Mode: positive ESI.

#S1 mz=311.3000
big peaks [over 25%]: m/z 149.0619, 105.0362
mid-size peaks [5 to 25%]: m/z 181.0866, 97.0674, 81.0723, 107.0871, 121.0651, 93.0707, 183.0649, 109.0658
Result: Fragments with one fitting formula: 109.0658 C7H9O+, 93.0707 C7H9+. tR 501 s.

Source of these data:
Species: Homo sapiens
MS platform: maXis
Study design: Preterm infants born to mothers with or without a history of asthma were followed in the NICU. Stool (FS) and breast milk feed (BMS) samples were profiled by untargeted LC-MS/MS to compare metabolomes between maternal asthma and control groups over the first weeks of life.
Method: C18 RP-UHPLC, positive mode, Bruker maXis
Material: infant stool
Clinical group: preterm infant
Dataset: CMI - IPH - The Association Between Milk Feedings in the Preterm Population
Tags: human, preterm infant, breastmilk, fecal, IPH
